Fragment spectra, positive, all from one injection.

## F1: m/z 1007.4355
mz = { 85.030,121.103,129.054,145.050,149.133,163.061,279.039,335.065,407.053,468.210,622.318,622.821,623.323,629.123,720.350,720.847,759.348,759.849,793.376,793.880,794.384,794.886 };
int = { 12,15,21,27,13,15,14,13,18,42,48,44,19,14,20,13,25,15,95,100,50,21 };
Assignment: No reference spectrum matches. No formula scored well. Fragments with one fitting formula: 149.133 C11H17+, 85.030 C4H5O2+. Eluted at 5.6 min.

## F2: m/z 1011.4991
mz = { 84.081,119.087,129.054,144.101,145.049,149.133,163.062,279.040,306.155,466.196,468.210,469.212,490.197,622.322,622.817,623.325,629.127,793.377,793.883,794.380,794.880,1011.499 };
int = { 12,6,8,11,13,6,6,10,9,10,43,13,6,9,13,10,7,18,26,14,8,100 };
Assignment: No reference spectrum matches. No formula scored well. Fragments with one fitting formula: 149.133 C11H17+, 84.081 C5H10N+. Commonly read as 84.081 (lysine or pipecolate immonium), though other structures fit. Eluted at 5.6 min.

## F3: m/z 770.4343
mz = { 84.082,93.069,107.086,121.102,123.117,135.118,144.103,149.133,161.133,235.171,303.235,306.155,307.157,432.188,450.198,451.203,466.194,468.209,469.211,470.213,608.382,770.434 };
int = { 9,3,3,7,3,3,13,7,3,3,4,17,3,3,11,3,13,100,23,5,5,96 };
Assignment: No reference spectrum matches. No formula scored well. Fragments with one fitting formula: 149.133 C11H17+, 144.103 C7H14NO2+, 121.102 C9H13+. Eluted at 5.5 min.

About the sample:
Source given for the study: food metagenome
MS platform: maXis
Preparation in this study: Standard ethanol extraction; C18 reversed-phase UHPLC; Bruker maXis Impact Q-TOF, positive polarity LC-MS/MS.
Material: small red bell pepper with peel
Extract: ethanol
Method: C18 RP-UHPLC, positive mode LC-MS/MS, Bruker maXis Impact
Project: GFOP - Food - Plate2 fruit vegetable
